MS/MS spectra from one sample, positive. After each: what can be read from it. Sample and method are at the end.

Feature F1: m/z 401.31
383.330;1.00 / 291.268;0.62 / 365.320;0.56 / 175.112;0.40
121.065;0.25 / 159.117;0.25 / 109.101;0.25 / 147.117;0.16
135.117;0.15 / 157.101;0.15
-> Small ions: 159.117 C12H15+, 157.101 C12H13+, 147.117 C11H15+, 135.117 C10H15+, 121.065 C8H9O+, 109.101 C8H13+. Retention 7.3 min.

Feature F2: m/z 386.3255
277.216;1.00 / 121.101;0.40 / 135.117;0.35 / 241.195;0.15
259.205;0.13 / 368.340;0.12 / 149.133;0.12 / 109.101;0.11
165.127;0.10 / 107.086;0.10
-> Small ions: 165.127 C11H17O+, 149.133 C11H17+, 135.117 C10H15+, 109.101 C8H13+, 107.086 C8H11+. Retention 7.3 min.

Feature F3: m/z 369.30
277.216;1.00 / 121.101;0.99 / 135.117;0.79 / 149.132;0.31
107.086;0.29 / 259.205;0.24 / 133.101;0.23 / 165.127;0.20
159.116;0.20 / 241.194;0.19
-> Small ions: 165.127 C11H17O+, 159.116 C12H15+, 149.132 C11H17+, 135.117 C10H15+, 133.101 C10H13+, 107.086 C8H11+. Retention 7.3 min.

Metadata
Listed for the study as a whole: Homo sapiens, Felis catus
Mass spectrometer: qExactive
Extract: 70% methanol swab extract
Method: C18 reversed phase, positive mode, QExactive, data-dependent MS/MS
Dataset: Fermentation Festival Samples GNPS
Tags: Fermentation
Accession: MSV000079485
